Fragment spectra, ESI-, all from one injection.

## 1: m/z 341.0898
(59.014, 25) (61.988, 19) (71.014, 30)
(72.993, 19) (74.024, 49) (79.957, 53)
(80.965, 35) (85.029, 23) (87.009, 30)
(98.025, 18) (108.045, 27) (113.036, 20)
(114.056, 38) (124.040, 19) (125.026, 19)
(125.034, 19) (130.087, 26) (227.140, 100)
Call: Fragments with one fitting formula: 130.087 C6H12NO2-, 124.040 C6H6NO2-, 114.056 C5H8NO2-, 113.036 C4H5N2O2-, 108.045 C6H6NO-, 98.025 C4H4NO2-, 87.009 C3H3O3-, 85.029 C4H5O2-, 74.024 C2H4NO2-, 72.993 C2HO3-, 71.014 C3H3O2-, 59.014 C2H3O2-. Often a marker: 74.024 (glycinate); isomers are possible. The spectrum may be mixed. RT 9.2 min. CE 77.

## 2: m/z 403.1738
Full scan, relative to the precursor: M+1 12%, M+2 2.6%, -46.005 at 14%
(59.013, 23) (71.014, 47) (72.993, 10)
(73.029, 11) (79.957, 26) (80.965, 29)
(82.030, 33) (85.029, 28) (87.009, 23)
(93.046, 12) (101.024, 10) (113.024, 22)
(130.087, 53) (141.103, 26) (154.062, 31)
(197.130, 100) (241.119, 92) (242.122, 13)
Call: Formula candidates: C18H23N6O5- (83% of fragment height). Fragments with one fitting formula: 154.062 C6H8N3O2-, 141.103 C7H13N2O-, 130.087 C6H12NO2-, 113.024 C5H5O3-, 101.024 C4H5O3-, 93.046 C5H5N2-, 87.009 C3H3O3-, 85.029 C4H5O2-, 82.030 C4H4NO-, 73.029 C3H5O2-, 72.993 C2HO3-, 71.014 C3H3O2-, 59.013 C2H3O2-. Often a marker: 113.024 (hexuronic acid or hexose fragment); isomers are possible. RT 9.2 min. CE 77.

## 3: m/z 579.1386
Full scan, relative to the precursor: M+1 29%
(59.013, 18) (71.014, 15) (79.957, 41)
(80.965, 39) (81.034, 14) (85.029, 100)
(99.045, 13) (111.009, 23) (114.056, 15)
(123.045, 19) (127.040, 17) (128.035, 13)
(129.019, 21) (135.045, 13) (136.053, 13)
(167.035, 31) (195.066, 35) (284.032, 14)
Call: Fragments with one fitting formula: 129.019 C5H5O4-, 128.035 C5H6NO3-, 127.040 C6H7O3-, 123.045 C7H7O2-, 114.056 C5H8NO2-, 111.009 C5H3O3-, 99.045 C5H7O2-, 85.029 C4H5O2-, 81.034 C5H5O-, 71.014 C3H3O2-, 59.013 C2H3O2-. RT 9.2 min. CE 77.

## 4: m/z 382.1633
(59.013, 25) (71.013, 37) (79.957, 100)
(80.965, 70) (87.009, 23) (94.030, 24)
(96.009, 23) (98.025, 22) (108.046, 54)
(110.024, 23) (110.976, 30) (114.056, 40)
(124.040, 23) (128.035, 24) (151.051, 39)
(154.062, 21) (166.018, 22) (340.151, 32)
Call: Fragments with one fitting formula: 154.062 C6H8N3O2-, 128.035 C5H6NO3-, 124.040 C6H6NO2-, 114.056 C5H8NO2-, 110.024 C5H4NO2-, 108.046 C6H6NO-, 98.025 C4H4NO2-, 96.009 C4H2NO2-, 94.030 C5H4NO-, 87.009 C3H3O3-, 71.013 C3H3O2-, 59.013 C2H3O2-. The spectrum may be mixed. RT 9.3 min. CE 77.

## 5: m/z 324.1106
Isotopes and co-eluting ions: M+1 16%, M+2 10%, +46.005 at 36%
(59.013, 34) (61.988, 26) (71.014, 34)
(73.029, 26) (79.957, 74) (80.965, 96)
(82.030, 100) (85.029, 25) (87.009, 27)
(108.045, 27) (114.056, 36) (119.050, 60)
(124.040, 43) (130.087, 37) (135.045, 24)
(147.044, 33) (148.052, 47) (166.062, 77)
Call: Fragments with one fitting formula: 130.087 C6H12NO2-, 124.040 C6H6NO2-, 114.056 C5H8NO2-, 108.045 C6H6NO-, 87.009 C3H3O3-, 85.029 C4H5O2-, 82.030 C4H4NO-, 73.029 C3H5O2-, 71.014 C3H3O2-, 59.013 C2H3O2-. RT 9.2 min. CE 77.

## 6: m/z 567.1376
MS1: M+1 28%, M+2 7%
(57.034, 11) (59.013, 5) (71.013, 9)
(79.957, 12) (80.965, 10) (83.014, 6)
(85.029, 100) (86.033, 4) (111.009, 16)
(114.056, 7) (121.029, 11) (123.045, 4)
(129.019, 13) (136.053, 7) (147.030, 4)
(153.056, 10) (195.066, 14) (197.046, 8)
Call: Fragments with one fitting formula: 153.056 C8H9O3-, 129.019 C5H5O4-, 114.056 C5H8NO2-, 111.009 C5H3O3-, 85.029 C4H5O2-, 83.014 C4H3O2-, 71.013 C3H3O2-, 59.013 C2H3O2-, 57.034 C3H5O-. RT 9.3 min. CE 77.

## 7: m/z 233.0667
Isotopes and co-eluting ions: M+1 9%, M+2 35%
(59.013, 10)(C2H3O2-) (66.009, 12) (71.014, 22)(C3H3O2-)
(73.029, 13)(C3H5O2-) (79.957, 27) (80.965, 26)
(81.046, 9)(C4H5N2-) (85.029, 25)(C4H5O2-) (87.009, 100)(C3H3O3-)
(106.028, 24)(C4H2N4-•) (113.024, 23)(C5H5O3-) (124.040, 63)(C6H6NO2-)
(133.015, 33) (147.067, 10)(C7H7N4- (loss of C3H2O3)) (149.034, 36)
(150.042, 30) (176.058, 10) (190.073, 12)
Call: Tentative composition C10H9N4O3-. Possibly formed in the source. RT 9.3 min. CE 77.

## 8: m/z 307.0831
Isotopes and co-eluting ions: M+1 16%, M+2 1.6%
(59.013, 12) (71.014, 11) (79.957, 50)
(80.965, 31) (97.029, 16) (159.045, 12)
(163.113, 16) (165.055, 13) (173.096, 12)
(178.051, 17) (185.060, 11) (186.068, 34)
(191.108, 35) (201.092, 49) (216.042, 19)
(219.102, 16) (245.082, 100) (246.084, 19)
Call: Fragments with one fitting formula: 97.029 C5H5O2-, 71.014 C3H3O2-, 59.013 C2H3O2-. RT 9.4 min. CE 77.

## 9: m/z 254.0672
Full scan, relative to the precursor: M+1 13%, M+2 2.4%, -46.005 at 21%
(59.013, 48)(C2H3O2-) (71.014, 31)(C3H3O2-) (79.957, 87)
(80.965, 100) (84.045, 39)(C4H6NO-) (94.030, 37)(C5H4NO-)
(95.014, 18)(C5H3O2-) (108.045, 48)(C6H6NO-) (109.029, 19)(C6H5O2-)
(123.045, 19)(C7H7O2-) (124.040, 39)(C6H6NO2-) (128.035, 24)(C5H6NO3-)
(135.031, 24) (135.045, 22)(C8H7O2-) (137.061, 86)(C8H9O2-)
(150.056, 42)(C8H8NO2-) (162.056, 26)(C9H8NO2- (loss of C2H4O4)) (180.066, 27)(C9H10NO3- (loss of C2H2O3))
Call: Tentative composition C11H12NO6-. RT 9.2 min. CE 77.

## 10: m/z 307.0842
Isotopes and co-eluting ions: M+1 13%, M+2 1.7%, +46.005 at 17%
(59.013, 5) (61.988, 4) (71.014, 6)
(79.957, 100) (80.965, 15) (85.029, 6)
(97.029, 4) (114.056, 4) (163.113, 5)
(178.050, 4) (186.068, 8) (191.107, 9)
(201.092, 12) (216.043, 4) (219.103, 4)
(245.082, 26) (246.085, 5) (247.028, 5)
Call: Fragments with one fitting formula: 163.113 C11H15O-, 85.029 C4H5O2-, 71.014 C3H3O2-, 59.013 C2H3O2-. RT 9.3 min. CE 77.

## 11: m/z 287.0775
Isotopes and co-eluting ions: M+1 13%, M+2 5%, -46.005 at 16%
(59.013, 70)(C2H3O2-) (69.034, 46)(C4H5O-) (71.014, 92)(C3H3O2-)
(72.993, 55)(C2HO3-) (73.029, 43)(C3H5O2-) (75.009, 46)(C2H3O3-)
(79.957, 70) (80.965, 100) (82.954, 70)
(85.029, 71)(C4H5O2-) (87.009, 83)(C3H3O3-) (97.029, 64)(C5H5O2-)
(109.029, 43)(C6H5O2-) (113.024, 49)(C5H5O3-) (123.045, 37)(C7H7O2-)
(124.040, 50) (125.024, 88)(C6H5O3-) (143.035, 41)(C6H7O4-)
Call: Composition C12H15O8-; not identified further. RT 9.4 min. CE 77.

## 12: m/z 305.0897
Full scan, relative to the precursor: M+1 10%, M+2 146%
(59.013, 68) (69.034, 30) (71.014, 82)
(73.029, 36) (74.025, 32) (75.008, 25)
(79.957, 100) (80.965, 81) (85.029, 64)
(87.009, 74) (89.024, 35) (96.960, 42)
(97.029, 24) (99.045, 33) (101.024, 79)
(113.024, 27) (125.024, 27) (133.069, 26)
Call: Fragments with one fitting formula: 125.024 C6H5O3-, 113.024 C5H5O3-, 101.024 C4H5O3-, 99.045 C5H7O2-, 97.029 C5H5O2-, 89.024 C3H5O3-, 87.009 C3H3O3-, 85.029 C4H5O2-, 75.008 C2H3O3-, 74.025 C2H4NO2-, 73.029 C3H5O2-, 71.014 C3H3O2-, 69.034 C4H5O-, 59.013 C2H3O2-. Often a marker: 113.024 (hexuronic acid or hexose fragment), 89.024 (lactate), 74.025 (glycinate); isomers are possible. RT 9.2 min. CE 77.

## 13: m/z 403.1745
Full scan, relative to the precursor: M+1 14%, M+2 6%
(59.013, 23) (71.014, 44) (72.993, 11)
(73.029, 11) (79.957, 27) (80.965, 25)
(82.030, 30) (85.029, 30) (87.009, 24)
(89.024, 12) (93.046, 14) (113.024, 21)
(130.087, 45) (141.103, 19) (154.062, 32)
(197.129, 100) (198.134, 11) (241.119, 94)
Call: Formula candidates: C16H28N4O6P- (87% of fragment height). Fragments with one fitting formula: 154.062 C6H8N3O2-, 141.103 C7H13N2O-, 130.087 C6H12NO2-, 113.024 C5H5O3-, 93.046 C5H5N2-, 89.024 C3H5O3-, 87.009 C3H3O3-, 85.029 C4H5O2-, 82.030 C4H4NO-, 73.029 C3H5O2-, 72.993 C2HO3-, 71.014 C3H3O2-, 59.013 C2H3O2-. Often a marker: 113.024 (hexuronic acid or hexose fragment); isomers are possible. RT 9.2 min. CE 77.

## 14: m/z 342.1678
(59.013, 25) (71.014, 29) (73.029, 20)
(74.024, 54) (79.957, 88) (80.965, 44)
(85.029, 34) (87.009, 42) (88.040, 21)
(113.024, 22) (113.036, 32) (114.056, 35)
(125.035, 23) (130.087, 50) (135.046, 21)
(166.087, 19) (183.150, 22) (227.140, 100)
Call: Fragments with one fitting formula: 130.087 C6H12NO2-, 125.035 C5H5N2O2-, 114.056 C5H8NO2-, 113.036 C4H5N2O2-, 113.024 C5H5O3-, 88.040 C3H6NO2-, 87.009 C3H3O3-, 85.029 C4H5O2-, 74.024 C2H4NO2-, 73.029 C3H5O2-, 71.014 C3H3O2-, 59.013 C2H3O2-. Often a marker: 113.024 (hexuronic acid or hexose fragment), 74.024 (glycinate); isomers are possible. The spectrum may be mixed. RT 9.4 min. CE 77.

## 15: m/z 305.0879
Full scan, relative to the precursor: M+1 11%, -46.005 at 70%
(59.013, 68)(C2H3O2-) (69.034, 24)(C4H5O-) (71.014, 89)(C3H3O2-)
(73.029, 42)(C3H5O2-) (74.024, 27) (75.009, 27)(C2H3O3-)
(79.957, 100) (80.965, 89) (85.029, 72)(C4H5O2-)
(87.009, 70)(C3H3O3-) (89.024, 36)(C3H5O3-) (96.960, 30)
(97.029, 28)(C5H5O2-) (99.045, 38)(C5H7O2-) (101.024, 67)(C4H5O3-)
(113.024, 23)(C5H5O3-) (125.024, 28)(C6H5O3-) (133.069, 35)
Call: Composition C12H17O9-; not identified further. This ion alone may not settle the call. RT 9.3 min. CE 77.

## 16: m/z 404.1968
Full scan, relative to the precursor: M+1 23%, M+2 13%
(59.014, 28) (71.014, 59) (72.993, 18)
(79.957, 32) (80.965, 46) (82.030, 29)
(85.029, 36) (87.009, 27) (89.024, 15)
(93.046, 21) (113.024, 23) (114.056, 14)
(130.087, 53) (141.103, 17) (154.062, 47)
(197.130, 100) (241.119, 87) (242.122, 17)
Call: Formula candidates: C16H30N5O5S- (100% of fragment height). Fragments with one fitting formula: 154.062 C6H8N3O2-, 141.103 C7H13N2O-, 130.087 C6H12NO2-, 114.056 C5H8NO2-, 113.024 C5H5O3-, 93.046 C5H5N2-, 89.024 C3H5O3-, 87.009 C3H3O3-, 85.029 C4H5O2-, 82.030 C4H4NO-, 72.993 C2HO3-, 71.014 C3H3O2-, 59.014 C2H3O2-. Often a marker: 113.024 (hexuronic acid or hexose fragment), 89.024 (lactate); isomers are possible. RT 9.2 min. CE 77.

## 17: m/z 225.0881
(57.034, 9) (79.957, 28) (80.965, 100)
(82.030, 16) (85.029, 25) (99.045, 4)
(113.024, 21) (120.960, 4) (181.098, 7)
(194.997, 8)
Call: Tentative composition C10H13N2O4-. Some main peaks are unassigned, so the spectrum may be mixed. The spectrum may be mixed. RT 9.3 min. CE 77.

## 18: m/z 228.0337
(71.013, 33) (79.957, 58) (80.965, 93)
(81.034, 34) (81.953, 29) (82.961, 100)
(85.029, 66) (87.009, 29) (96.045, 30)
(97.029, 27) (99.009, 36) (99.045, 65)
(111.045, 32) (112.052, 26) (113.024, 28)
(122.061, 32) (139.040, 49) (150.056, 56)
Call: Fragments with one fitting formula: 139.040 C7H7O3-, 122.061 C7H8NO-, 113.024 C5H5O3-, 111.045 C6H7O2-, 99.045 C5H7O2-, 99.009 C4H3O3-, 97.029 C5H5O2-, 96.045 C5H6NO-, 87.009 C3H3O3-, 85.029 C4H5O2-, 81.034 C5H5O-, 71.013 C3H3O2-. Often a marker: 113.024 (hexuronic acid or hexose fragment); isomers are possible. The spectrum may be mixed. RT 9.3 min. CE 77.

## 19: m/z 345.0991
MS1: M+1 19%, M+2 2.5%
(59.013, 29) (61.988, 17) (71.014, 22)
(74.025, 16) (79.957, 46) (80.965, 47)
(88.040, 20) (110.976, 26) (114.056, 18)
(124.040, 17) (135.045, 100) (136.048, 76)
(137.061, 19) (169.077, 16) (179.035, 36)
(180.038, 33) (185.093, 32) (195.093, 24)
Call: Fragments with one fitting formula: 124.040 C6H6NO2-, 114.056 C5H8NO2-, 88.040 C3H6NO2-, 74.025 C2H4NO2-, 71.014 C3H3O2-, 59.013 C2H3O2-. Often a marker: 74.025 (glycinate); isomers are possible. RT 9.4 min. CE 77.

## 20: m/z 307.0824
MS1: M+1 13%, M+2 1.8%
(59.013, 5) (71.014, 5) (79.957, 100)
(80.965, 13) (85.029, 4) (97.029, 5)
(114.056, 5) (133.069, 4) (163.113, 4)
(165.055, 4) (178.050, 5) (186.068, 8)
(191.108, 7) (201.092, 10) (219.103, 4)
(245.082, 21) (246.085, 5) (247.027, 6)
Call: Fragments with one fitting formula: 114.056 C5H8NO2-, 97.029 C5H5O2-, 71.014 C3H3O2-, 59.013 C2H3O2-. RT 9.3 min. CE 77.

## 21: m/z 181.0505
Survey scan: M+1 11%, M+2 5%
(59.013, 15)(C2H3O2-) (65.998, 6) (72.993, 20)(C2HO3-)
(79.957, 19) (80.965, 11) (93.034, 7)(C6H5O- (loss of C3H4O3))
(96.045, 11) (119.050, 56)(C8H7O- (loss of CH2O3)) (121.029, 83)(C7H5O2- (loss of C2H4O2))
(122.033, 7) (123.032, 100) (126.020, 7)
(134.037, 7) (135.045, 43)(C8H7O2- (loss of CH2O2)) (136.049, 6)
(138.056, 28) (163.040, 33)(C9H7O3- (loss of H2O)) (181.050, 12)(C9H9O4- (precursor))
Call: Composition C9H9O4-; not identified further. This ion alone may not settle the call. RT 9.3 min. CE 77.

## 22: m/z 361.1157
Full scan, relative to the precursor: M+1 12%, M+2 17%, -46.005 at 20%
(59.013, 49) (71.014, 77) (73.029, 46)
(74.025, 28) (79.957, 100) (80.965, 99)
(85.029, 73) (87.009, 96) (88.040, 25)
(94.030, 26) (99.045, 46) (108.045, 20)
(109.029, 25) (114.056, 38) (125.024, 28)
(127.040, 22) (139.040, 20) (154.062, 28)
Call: Fragments with one fitting formula: 154.062 C6H8N3O2-, 139.040 C7H7O3-, 127.040 C6H7O3-, 125.024 C6H5O3-, 114.056 C5H8NO2-, 109.029 C6H5O2-, 108.045 C6H6NO-, 99.045 C5H7O2-, 94.030 C5H4NO-, 88.040 C3H6NO2-, 87.009 C3H3O3-, 85.029 C4H5O2-, 74.025 C2H4NO2-, 73.029 C3H5O2-, 71.014 C3H3O2-, 59.013 C2H3O2-. Often a marker: 74.025 (glycinate); isomers are possible. RT 9.4 min. CE 77.

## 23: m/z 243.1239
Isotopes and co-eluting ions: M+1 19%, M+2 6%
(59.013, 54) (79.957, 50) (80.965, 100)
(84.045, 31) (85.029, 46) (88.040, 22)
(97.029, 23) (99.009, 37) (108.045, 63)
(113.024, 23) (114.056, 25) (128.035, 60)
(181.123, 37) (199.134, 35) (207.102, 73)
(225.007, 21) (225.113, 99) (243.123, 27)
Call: Tentative composition C12H19O5-. RT 9.3 min. CE 77.

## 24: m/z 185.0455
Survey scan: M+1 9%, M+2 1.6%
(59.013, 82)(C2H3O2-) (79.957, 39) (81.034, 25)(C5H5O-)
(83.014, 27)(C4H3O2-) (85.029, 77)(C4H5O2-) (87.009, 26)(C3H3O3- (loss of C5H6O2))
(99.045, 55)(C5H7O2- (loss of C3H2O3)) (108.045, 26) (110.061, 100)
(111.009, 82)(C5H3O3- (loss of C3H6O2)) (111.020, 83) (112.052, 28)
(113.024, 25)(C5H5O3- (loss of C3H4O2)) (123.045, 78)(C7H7O2- (loss of CH2O3)) (125.024, 56)(C6H5O3- (loss of C2H4O2))
(126.020, 38) (136.040, 23) (167.035, 33)(C8H7O4- (loss of H2O))
Call: Composition C8H9O5-; not identified further. RT 9.4 min. CE 77.

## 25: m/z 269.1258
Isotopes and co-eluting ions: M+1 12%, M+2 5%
(58.029, 3) (59.013, 4) (61.988, 3)
(67.030, 12)(C3H3N2-) (71.014, 5)(C3H3O2-) (73.029, 4)
(85.029, 3) (112.052, 100)(C4H6N3O-) (113.055, 4)
(114.056, 4)(C5H8NO2-) (125.024, 6)(C6H5O3-) (137.024, 4)
(183.125, 23)(C8H15N4O- (loss of C3H2O3)) (207.125, 5)(C10H15N4O- (loss of CH2O3)) (209.105, 9)(C9H13N4O2- (loss of C2H4O2))
(225.134, 3) (227.115, 13)(C9H15N4O3- (loss of C2H2O)) (269.125, 4)(C11H17N4O4- (precursor))
Call: Likely formula C11H18N4O4 ([M-H]-, ion C11H17N4O4-). Class: Carboxylic acids and derivatives. RT 9.4 min. CE 77.
Possible structures for C11H18N4O4 [M-H]- (probability): CC(=O)NC(CCCN=C1NC(=O)C(C)N1)C(=O)O (in silico) 0.20 | something else 0.80

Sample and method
Species named by the depositors: Mus musculus
Instrument: Thermo Q Exactive Orbitrap
This injection: material: Feces; chromatography: HILIC; Merck SeQuant ZIC-pHILIC (150 x 2.1mm,5um)
Title: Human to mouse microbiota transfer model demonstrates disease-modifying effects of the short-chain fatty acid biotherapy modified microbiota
